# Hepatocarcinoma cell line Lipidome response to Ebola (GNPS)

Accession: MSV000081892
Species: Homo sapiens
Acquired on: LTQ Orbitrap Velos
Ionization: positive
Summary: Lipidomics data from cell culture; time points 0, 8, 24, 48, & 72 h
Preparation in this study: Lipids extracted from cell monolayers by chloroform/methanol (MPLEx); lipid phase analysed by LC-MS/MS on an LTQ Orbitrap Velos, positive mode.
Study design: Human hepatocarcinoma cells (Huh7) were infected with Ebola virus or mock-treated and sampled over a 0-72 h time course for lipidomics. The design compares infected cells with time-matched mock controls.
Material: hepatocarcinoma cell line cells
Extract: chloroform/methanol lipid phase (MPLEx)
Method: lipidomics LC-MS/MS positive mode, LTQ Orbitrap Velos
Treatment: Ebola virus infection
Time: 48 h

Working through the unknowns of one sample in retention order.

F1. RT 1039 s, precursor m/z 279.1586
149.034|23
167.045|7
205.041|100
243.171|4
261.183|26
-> Ion formula probably C16H23O4+. Much of the strong signal is not assigned to this ion.

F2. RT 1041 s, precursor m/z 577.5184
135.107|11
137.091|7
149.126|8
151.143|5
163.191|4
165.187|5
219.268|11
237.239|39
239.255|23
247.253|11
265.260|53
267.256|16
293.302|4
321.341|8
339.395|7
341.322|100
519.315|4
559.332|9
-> Composition C37H69O4+; not identified further. A better scan would help confirm this.

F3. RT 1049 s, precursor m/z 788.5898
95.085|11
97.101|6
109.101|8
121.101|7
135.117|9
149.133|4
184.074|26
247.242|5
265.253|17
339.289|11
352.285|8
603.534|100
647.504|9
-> Fragments with one fitting formula: 135.117 C10H15+, 121.101 C9H13+, 109.101 C8H13+, 97.101 C7H13+, 95.085 C7H11+.

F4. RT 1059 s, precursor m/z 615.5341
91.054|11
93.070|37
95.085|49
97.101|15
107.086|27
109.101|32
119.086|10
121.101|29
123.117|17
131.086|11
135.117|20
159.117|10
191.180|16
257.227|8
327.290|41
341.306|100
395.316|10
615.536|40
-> Ion formula probably C40H71O4+. Likely class: Glycerolipids. Estimated probability 0.87.
Annotated peaks: m/z 615.536 C40H71O4+ (precursor); m/z 395.316 C24H43O4+; m/z 341.306 C21H41O3+; m/z 327.290 C20H39O3+; m/z 257.227 C19H29+; m/z 191.180 C14H23+; m/z 159.117 C12H15+; m/z 135.117 C10H15+; m/z 131.086 C10H11+; m/z 123.117 C9H15+; m/z 121.101 C9H13+; m/z 119.086 C9H11+; m/z 109.101 C8H13+; m/z 107.086 C8H11+; m/z 97.101 C7H13+; m/z 95.085 C7H11+; m/z 93.070 C7H9+; m/z 91.054 C7H7+

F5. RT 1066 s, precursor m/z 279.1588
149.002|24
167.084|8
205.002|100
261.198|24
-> Composition C16H23O4+; not identified further. A better scan would help confirm this. Much of the strong signal is not assigned to this ion.

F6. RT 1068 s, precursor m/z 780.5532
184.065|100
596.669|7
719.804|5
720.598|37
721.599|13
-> Ion formula probably C44H79NO8P+. Likely class: Glycerophospholipids. Estimated probability 0.81.

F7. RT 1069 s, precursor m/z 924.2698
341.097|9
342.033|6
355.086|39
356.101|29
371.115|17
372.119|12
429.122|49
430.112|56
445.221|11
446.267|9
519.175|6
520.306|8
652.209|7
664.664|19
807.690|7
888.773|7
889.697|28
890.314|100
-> Reads as siloxane background ion. A better scan would help confirm this. Estimated probability 0.93.

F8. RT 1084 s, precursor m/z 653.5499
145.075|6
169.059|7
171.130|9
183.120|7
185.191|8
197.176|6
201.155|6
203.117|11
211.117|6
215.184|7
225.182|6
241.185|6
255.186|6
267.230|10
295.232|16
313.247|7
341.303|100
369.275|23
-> Composition C43H73O4+; not identified further. A better scan would help confirm this.

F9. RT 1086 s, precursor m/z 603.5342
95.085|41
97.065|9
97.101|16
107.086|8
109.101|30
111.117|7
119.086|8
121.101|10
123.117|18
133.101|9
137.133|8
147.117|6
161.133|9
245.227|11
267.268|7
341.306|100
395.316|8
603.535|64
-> Ion C39H71O4+, likely [M+H-H2O]+ of C39H72O5; structure open. Likely class: Glycerolipids. Estimated probability 0.83.
Annotated peaks: m/z 603.535 C39H71O4+ (precursor); m/z 395.316 C24H43O4+; m/z 341.306 C21H41O3+; m/z 267.268 C18H35O+; m/z 245.227 C18H29+; m/z 161.133 C12H17+; m/z 147.117 C11H15+; m/z 137.133 C10H17+; m/z 133.101 C10H13+; m/z 123.117 C9H15+; m/z 121.101 C9H13+; m/z 119.086 C9H11+; m/z 111.117 C8H15+; m/z 109.101 C8H13+; m/z 107.086 C8H11+; m/z 97.101 C7H13+; m/z 97.065 C6H9O+; m/z 95.085 C7H11+

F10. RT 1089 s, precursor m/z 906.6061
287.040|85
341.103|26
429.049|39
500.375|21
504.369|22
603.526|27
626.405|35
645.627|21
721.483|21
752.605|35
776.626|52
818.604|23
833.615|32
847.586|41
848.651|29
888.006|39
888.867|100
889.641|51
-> Ion formula probably C47H89NO13P+.

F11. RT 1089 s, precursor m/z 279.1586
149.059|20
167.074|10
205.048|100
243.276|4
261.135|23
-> Composition C16H23O4+; not identified further. A better scan would help confirm this. Much of the strong signal is not assigned to this ion.

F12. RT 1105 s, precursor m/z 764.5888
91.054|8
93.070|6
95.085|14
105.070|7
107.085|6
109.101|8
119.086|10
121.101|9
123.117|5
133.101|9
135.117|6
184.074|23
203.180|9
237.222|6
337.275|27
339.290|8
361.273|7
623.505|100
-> Fragments with one fitting formula: 135.117 C10H15+, 133.101 C10H13+, 121.101 C9H13+, 119.086 C9H11+, 109.101 C8H13+, 107.085 C8H11+, 105.070 C8H9+, 95.085 C7H11+, 93.070 C7H9+, 91.054 C7H7+.

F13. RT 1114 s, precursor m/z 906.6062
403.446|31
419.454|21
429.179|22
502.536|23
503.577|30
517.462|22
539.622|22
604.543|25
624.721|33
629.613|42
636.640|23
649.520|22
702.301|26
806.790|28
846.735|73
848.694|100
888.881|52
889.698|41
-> Ion formula probably C47H89NO13P+. This ion alone may not settle the call.

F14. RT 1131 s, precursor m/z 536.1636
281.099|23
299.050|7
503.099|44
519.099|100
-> Reads as siloxane background ion. A better scan would help confirm this. Estimated probability 0.93.

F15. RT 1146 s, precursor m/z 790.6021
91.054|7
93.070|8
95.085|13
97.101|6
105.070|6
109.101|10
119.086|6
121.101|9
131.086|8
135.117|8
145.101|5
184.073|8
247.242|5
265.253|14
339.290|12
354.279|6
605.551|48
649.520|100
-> Fragments with one fitting formula: 145.101 C11H13+, 135.117 C10H15+, 131.086 C10H11+, 121.101 C9H13+, 119.086 C9H11+, 109.101 C8H13+, 105.070 C8H9+, 97.101 C7H13+, 95.085 C7H11+, 93.070 C7H9+, 91.054 C7H7+.

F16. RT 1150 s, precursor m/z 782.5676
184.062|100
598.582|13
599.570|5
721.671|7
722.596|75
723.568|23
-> Ion formula probably C44H81NO8P+.

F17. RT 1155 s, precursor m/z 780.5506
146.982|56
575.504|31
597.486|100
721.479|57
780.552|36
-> Ion C42H80NNaO8P+, likely [M+Na]+ of C42H80NO8P; structure open. Likely class: Glycerophospholipids. Estimated probability 0.83.
Annotated peaks: m/z 780.552 C42H80NNaO8P+ (precursor); m/z 721.479 C39H71NaO8P+; m/z 575.504 C37H67O4+; m/z 146.982 C2H5NaO4P+

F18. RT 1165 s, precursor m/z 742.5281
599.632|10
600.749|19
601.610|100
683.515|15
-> Composition C41H75NO8P+; not identified further. What was isolated is the M+2 isotope of that ion.

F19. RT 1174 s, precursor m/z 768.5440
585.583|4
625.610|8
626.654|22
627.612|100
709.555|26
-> Composition C43H77NO8P+; not identified further. What was isolated is the M+2 isotope of that ion.

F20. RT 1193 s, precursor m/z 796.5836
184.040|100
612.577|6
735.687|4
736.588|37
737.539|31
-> Ion formula probably C45H83NO8P+.
Annotated peaks: m/z 737.539 C42H76NO7P+•; m/z 184.040 C11H6NO2+

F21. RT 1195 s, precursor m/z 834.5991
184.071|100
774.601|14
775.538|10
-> Composition C48H85NO8P+; not identified further.

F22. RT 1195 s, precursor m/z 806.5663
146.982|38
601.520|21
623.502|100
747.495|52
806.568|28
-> Ion formula probably C44H82NNaO8P+. Likely class: Glycerophospholipids. A better scan would help confirm this. Estimated probability 0.73.
Annotated peaks: m/z 806.568 C44H82NNaO8P+ (precursor); m/z 747.495 C41H73NaO8P+; m/z 601.520 C39H69O4+; m/z 146.982 C2H5NaO4P+

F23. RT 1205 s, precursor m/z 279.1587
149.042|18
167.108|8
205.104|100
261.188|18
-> Composition C16H23O4+; not identified further. A better scan would help confirm this. Much of the strong signal is not assigned to this ion.

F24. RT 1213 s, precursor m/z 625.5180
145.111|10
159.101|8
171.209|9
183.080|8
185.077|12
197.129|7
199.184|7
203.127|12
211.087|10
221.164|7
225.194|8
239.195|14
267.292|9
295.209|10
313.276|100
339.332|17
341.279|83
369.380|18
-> Composition C41H69O4+; not identified further. A better scan would help confirm this.

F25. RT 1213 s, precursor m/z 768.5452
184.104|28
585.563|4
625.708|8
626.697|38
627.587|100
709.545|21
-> Ion formula probably C43H77NO8P+. What was isolated is the M+2 isotope of that ion.
